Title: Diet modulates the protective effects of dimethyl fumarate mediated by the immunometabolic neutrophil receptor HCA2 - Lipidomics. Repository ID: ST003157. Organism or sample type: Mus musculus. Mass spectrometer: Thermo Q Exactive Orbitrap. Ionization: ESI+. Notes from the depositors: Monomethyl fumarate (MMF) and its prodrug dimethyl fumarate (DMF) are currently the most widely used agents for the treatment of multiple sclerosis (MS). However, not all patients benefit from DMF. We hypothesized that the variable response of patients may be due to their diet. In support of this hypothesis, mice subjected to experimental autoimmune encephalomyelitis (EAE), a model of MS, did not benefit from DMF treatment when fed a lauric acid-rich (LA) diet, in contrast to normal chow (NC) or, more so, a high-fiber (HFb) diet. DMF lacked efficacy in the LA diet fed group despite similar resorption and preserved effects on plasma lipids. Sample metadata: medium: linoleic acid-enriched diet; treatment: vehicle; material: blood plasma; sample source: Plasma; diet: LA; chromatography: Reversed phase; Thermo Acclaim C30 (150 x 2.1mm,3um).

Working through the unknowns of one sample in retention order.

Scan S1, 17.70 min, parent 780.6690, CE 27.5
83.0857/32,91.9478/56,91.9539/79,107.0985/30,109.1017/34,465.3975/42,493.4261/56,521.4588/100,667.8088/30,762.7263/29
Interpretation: Low-mass fragments fit 109.1017 C8H13+, 83.0857 C6H11+.

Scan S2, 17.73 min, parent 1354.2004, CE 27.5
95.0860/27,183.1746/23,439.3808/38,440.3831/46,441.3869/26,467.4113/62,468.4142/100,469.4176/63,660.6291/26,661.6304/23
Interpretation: Low-mass fragments fit 95.0860 C7H11+.

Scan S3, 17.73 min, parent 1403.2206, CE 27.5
109.1016/15 C8H13+,155.1437/14 C10H19O+,183.1752/22 C12H23O+,411.3481/60 C25H47O4+,439.3802/52 C27H51O4+,465.3966/24 C29H53O4+,467.4114/31 C29H55O4+,493.4265/100 C31H57O4+,519.4414/38 C33H59O4+,521.4583/47
Interpretation: Ion formula probably C86H164NO12+.

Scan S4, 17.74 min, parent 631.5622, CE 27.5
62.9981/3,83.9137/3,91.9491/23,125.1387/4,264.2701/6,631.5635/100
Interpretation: Ion formula probably C39H76NaO4+. Another ion of the same compound would help confirm this.

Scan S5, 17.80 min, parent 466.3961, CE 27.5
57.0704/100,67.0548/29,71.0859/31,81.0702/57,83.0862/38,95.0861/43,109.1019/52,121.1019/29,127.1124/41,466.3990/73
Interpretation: Ion formula probably C29H53O4+. The selected precursor is its M+1 isotope peak.

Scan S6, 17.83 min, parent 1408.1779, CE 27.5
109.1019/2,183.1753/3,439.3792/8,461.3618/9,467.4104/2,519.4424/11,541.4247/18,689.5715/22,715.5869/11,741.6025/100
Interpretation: The ion is C86H160NaO12+. Another ion of the same compound would help confirm this. Much of the strong signal is not assigned to this ion.

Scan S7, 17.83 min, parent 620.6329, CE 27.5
60.0449/6 C2H6NO+,68.9589/5,91.9529/18,95.0860/4 C7H11+,266.2849/14 C18H36N+,284.2963/20 C18H38NO+,354.3742/22 C23H48NO+,493.7300/3,602.6281/4 C41H80NO+ (H2O lost),620.6356/100 C41H82NO2+ precursor
Interpretation: Likely the lipid Cer 41:0;O2 (C41H83NO3, [M+H-H2O]+).

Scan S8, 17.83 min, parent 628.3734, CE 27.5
91.9538/7,132.0474/4,160.0090/4,357.7626/5,389.2595/5 C26H33N2O+,516.2512/24 C30H34N3O5+,628.3764/100 C38H50N3O5+ precursor
Interpretation: [M+H]+ of C38H49N3O5; best candidate, uncertain: Bemotrizinol, CCCCC(CC)COc1ccc(-c2nc(-c3ccc(OC)cc3)nc(-c3ccc(OCC(CC)CCCC)cc3O)n2)c(O)c1. Likely class: Phenol ethers.
Chance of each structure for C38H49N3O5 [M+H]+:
Bemotrizinol, CCCCC(CC)COc1ccc(-c2nc(-c3ccc(OC)cc3)nc(-c3ccc(OCC(CC)CCCC)cc3O)n2)c(O)c1 0.64
not listed 0.36

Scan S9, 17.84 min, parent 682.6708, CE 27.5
60.0449/100 C2H6NO+,91.9497/42,264.2691/27 C18H34N+,265.2537/18 C18H33O+,282.2803/49 C18H36NO+,300.2899/38 C18H38NO2+,310.3122/28 C20H40NO+,328.3223/34 C20H42NO2+,338.8892/14,664.6609/76 C43H86NO3+ (H2O lost)
Interpretation: Tentatively the lipid Cer 43:0;O3 (C43H87NO4, [M+H]+).

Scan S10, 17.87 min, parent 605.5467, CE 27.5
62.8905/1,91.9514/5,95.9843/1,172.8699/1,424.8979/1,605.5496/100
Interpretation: Likely inorganic or metal-containing ion.

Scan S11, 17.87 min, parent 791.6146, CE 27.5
91.9503/19,95.0859/12 C7H11+,109.1016/16 C8H13+,183.1747/14 C12H23O+,353.2462/20,439.3803/38,461.3611/25,569.4605/19,591.4408/45 C37H60NaO4+,791.6186/100 C49H84NaO6+ precursor
Interpretation: Ion formula probably C49H84NaO6+.

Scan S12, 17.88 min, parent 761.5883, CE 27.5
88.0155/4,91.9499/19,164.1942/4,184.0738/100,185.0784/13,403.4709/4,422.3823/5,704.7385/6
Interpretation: [M+H]+ of PC 34:1, C42H82NO8P. The selected precursor is its M+1 isotope peak.

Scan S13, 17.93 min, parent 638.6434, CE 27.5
60.0448/23 C2H6NO+,68.9591/6,83.0859/6 C6H11+,95.0858/9 C7H11+,266.2849/30 C18H36N+,284.2951/58 C18H38NO+,302.3067/10 C18H40NO2+,354.3745/31 C23H48NO+,602.6211/8 C41H80NO+ (2 H2O lost),620.6357/100 C41H82NO2+ (H2O lost)
Interpretation: Likely the lipid Cer 41:0;O2 (C41H83NO3, [M+H]+).

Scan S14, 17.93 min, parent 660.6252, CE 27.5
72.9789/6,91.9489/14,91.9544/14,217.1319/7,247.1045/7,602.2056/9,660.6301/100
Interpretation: The ion is C41H83NNaO3+. Another ion of the same compound would help confirm this.

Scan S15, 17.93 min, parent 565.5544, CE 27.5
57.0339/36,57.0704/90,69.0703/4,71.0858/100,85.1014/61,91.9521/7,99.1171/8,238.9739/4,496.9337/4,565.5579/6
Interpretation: Ranked ion formulas (unconfirmed): C37H73O3+, score 0.84. The first would be C37H72O3 as [M+H]+. Assuming C37H73O3+: assigned ions: 99.1171 C7H15+, 85.1014 C6H13+, 71.0858 C5H11+, 69.0703 C5H9+, 57.0704 C4H9+, 57.0339 C3H5O+.
